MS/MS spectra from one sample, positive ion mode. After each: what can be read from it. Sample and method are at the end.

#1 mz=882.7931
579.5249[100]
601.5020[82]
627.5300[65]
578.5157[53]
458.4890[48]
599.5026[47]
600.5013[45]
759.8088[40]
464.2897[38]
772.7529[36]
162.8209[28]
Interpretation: Best ion formula, uncertain: C57H104NO5+. A better scan would help confirm this. Retention time: 4148 s.

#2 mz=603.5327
265.2511[100] [C18H33O+]
339.2908[32] [C21H39O3+]
321.2834[20]
529.5608[20]
247.2029[19]
341.3108[9]
319.2697[9]
263.2216[7] [C14H31O4+]
149.0949[7]
135.0542[6]
163.1309[5]
347.3042[5]
547.5423[4] [C37H71O2+ (C2O2 lost)]
165.1108[4]
267.2447[3]
313.2851[3]
151.1444[3]
177.1260[3]
Interpretation: Best ion formula, uncertain: C39H71O4+. Retention time: 4153 s.

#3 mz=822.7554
577.5574[100] [C38H73O3+]
549.5229[99] [C36H69O3+]
523.5031[88]
805.7993[12]
551.5345[11]
524.2325[4]
495.5037[3]
563.5312[3]
537.5923[3]
552.5439[2]
578.4484[2]
550.5598[2]
553.5518[2]
521.5210[2]
535.5801[1]
605.5786[1]
Interpretation: Best ion formula, uncertain: C51H100NO6+. Retention time: 4039 s.

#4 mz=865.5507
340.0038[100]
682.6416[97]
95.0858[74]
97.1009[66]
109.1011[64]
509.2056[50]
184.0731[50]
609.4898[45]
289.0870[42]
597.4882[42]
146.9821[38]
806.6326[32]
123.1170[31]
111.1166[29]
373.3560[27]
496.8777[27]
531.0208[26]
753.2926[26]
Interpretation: Fragments with one fitting formula: 123.1170 C9H15+, 111.1166 C8H15+, 109.1011 C8H13+, 97.1009 C7H13+, 95.0858 C7H11+. Retention time: 4030 s.

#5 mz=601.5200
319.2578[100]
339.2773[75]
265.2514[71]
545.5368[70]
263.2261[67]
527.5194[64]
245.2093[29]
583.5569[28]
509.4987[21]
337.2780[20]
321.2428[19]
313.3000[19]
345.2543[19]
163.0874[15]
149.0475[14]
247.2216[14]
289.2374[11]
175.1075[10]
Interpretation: Best ion formula, uncertain: C39H69O4+. A better scan would help confirm this. Much of the strong signal is not assigned to this ion. Retention time: 4072 s.

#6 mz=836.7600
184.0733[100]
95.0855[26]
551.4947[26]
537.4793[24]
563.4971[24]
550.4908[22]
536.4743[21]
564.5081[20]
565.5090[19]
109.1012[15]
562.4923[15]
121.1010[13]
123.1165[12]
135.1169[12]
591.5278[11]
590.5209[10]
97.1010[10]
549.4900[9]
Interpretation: Fragments with one fitting formula: 135.1169 C10H15+, 123.1165 C9H15+, 121.1010 C9H13+, 109.1012 C8H13+, 97.1010 C7H13+, 95.0855 C7H11+. Retention time: 4012 s.

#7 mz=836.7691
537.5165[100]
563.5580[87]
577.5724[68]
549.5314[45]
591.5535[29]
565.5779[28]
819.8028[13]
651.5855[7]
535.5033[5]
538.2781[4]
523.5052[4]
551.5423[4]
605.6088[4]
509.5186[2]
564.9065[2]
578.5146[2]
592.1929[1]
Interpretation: Best ion formula, uncertain: C52H102NO6+. Retention time: 4082 s.

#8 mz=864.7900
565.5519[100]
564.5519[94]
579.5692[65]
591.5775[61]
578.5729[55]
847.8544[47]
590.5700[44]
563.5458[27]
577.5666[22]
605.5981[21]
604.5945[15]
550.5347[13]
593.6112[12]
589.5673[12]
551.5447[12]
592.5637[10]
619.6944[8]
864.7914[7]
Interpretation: Best ion formula, uncertain: C54H104NO6+. The selected precursor is its M+2 isotope peak. Retention time: 4089 s.

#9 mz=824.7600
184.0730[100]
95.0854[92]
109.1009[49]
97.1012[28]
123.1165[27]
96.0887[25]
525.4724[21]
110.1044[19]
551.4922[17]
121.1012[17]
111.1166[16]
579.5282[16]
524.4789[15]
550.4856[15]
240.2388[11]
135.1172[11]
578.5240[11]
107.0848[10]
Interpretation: Fragments with one fitting formula: 135.1172 C10H15+, 123.1165 C9H15+, 121.1012 C9H13+, 111.1166 C8H15+, 109.1009 C8H13+, 107.0848 C8H11+, 97.1012 C7H13+, 95.0854 C7H11+. Retention time: 4047 s.

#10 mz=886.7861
869.8173[100]
587.5488[98]
601.5624[67]
589.5393[59] [C35H73O6+]
577.5552[56] [C38H73O3+]
615.5751[15]
603.5948[15]
851.8825[12]
613.5430[11]
563.5379[10] [C37H71O3+]
575.5046[9] [C37H67O4+]
573.5322[7]
282.9877[7]
627.6216[5]
631.5600[4]
626.5582[3]
605.6504[3]
339.2919[3]
Interpretation: Best ion formula, uncertain: C56H104NO6+. A better scan would help confirm this. Retention time: 4023 s.

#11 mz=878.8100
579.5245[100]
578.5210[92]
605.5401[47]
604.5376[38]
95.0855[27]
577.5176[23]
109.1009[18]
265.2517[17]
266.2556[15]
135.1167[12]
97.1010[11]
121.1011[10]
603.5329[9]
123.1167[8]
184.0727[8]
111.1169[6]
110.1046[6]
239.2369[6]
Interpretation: Fragments with one fitting formula: 135.1167 C10H15+, 123.1167 C9H15+, 121.1011 C9H13+, 111.1169 C8H15+, 109.1009 C8H13+, 97.1010 C7H13+, 95.0855 C7H11+. Retention time: 4117 s.

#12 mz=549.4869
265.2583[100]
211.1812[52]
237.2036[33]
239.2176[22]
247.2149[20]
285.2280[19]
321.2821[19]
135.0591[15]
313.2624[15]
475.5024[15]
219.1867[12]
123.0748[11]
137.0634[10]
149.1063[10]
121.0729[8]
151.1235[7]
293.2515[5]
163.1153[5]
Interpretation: The ion is C35H65O4+. A better scan would help confirm this. Much of the strong signal is not assigned to this ion. Retention time: 4047 s.

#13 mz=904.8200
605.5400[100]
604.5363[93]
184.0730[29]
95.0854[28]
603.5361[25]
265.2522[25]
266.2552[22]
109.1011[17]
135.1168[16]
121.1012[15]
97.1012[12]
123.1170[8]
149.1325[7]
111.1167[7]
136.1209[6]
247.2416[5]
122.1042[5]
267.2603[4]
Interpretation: Best ion formula, uncertain: C57H108NO6+. The selected precursor is its M+2 isotope peak. Retention time: 4114 s.

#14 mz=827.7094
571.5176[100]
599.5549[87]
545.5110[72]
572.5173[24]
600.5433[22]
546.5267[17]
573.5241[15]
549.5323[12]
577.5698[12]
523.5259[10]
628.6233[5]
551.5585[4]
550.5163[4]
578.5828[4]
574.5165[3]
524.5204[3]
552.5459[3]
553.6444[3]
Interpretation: The ion is C51H96NaO6+. A better scan would help confirm this. Retention time: 4060 s.

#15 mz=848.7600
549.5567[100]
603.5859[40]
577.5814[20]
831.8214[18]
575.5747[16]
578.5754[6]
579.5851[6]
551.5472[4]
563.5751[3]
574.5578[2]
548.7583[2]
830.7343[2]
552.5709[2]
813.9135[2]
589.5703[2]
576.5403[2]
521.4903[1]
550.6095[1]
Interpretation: Best ion formula, uncertain: C53H100NO6+. The selected precursor is its M+2 isotope peak. Retention time: 4028 s.

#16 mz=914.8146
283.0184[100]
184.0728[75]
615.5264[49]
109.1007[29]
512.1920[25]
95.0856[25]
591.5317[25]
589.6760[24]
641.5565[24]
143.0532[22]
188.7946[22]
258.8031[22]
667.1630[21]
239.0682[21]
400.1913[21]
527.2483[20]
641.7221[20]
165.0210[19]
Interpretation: Fragments with one fitting formula: 109.1007 C8H13+, 95.0856 C7H11+. Retention time: 4115 s.

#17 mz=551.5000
551.5022[100] [C35H67O4+ (precursor)]
95.0856[59] [C7H11+]
109.1012[42] [C8H13+]
123.1167[26] [C9H15+]
239.2369[24] [C16H31O+]
97.1012[22] [C7H13+]
137.1323[13] [C10H17+]
111.1168[9] [C8H15+]
151.1482[5] [C11H19+]
135.1169[4] [C10H15+]
165.1635[4] [C12H21+]
121.1012[4] [C9H13+]
125.1324[4] [C9H17+]
96.0889[4]
221.2262[4] [C16H29+]
110.1042[2]
211.2057[2]
122.1047[2]
Interpretation: Best ion formula, uncertain: C35H67O4+. A better scan would help confirm this. Retention time: 4069 s.

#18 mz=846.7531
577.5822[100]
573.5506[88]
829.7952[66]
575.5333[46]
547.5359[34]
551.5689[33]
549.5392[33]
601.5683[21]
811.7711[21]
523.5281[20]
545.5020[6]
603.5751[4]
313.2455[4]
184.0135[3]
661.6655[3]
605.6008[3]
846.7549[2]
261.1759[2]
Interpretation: Best ion formula, uncertain: C53H100NO6+. A better scan would help confirm this. Retention time: 4015 s.

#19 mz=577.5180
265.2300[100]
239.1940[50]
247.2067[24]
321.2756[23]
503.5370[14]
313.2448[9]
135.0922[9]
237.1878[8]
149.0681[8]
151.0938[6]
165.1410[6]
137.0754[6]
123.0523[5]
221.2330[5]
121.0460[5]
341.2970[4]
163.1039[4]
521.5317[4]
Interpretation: The ion is C37H69O4+. A better scan would help confirm this. Much of the strong signal is not assigned to this ion. Retention time: 4016 s.

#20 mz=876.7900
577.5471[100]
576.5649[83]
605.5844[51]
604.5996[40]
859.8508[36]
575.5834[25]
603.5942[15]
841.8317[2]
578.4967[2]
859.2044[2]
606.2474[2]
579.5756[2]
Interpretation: Best ion formula, uncertain: C55H104NO6+. The selected precursor is its M+2 isotope peak. Retention time: 4036 s.

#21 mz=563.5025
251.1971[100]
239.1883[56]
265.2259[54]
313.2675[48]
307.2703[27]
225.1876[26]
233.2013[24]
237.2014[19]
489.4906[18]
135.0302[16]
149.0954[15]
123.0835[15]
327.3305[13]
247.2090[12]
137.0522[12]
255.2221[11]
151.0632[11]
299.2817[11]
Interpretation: The ion is C36H67O4+. A better scan would help confirm this. Much of the strong signal is not assigned to this ion. Retention time: 4106 s.

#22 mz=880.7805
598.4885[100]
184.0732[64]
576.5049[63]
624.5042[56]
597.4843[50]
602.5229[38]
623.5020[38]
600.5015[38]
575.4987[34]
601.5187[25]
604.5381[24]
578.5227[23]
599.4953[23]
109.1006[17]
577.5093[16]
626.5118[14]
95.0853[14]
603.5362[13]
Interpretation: Fragments with one fitting formula: 109.1006 C8H13+, 95.0853 C7H11+. Retention time: 4067 s.

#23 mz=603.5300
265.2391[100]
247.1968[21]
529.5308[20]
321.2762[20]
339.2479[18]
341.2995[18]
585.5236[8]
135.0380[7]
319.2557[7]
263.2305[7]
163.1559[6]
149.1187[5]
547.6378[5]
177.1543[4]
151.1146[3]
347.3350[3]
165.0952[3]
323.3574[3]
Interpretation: The ion is C39H71O4+. A better scan would help confirm this. Much of the strong signal is not assigned to this ion. Retention time: 4096 s.

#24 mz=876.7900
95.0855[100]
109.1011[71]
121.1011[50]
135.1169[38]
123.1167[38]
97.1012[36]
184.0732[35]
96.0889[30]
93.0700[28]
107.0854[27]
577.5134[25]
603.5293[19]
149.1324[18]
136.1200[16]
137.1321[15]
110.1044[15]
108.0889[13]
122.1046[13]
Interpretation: Fragments with one fitting formula: 149.1324 C11H17+, 137.1321 C10H17+, 135.1169 C10H15+, 123.1167 C9H15+, 121.1011 C9H13+, 109.1011 C8H13+, 107.0854 C8H11+, 97.1012 C7H13+, 95.0855 C7H11+, 93.0700 C7H9+. Retention time: 4093 s.

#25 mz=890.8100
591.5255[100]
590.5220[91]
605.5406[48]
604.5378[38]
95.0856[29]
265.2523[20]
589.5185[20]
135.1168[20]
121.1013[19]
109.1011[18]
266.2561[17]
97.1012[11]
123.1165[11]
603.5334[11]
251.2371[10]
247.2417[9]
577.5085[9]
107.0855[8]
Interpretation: Best ion formula, uncertain: C56H106NO6+. The selected precursor is its M+2 isotope peak. Retention time: 4089 s.

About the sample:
Species: Homo sapiens
Mass spectrometer: LTQ Orbitrap Velos
Preparation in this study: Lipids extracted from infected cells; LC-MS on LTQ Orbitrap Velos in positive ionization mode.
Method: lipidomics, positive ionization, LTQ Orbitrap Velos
Strain: 2B4
Treatment: icSARS-CoV infection
Dose: MOI 5
Time: 48 h post-infection
Material: cells
Data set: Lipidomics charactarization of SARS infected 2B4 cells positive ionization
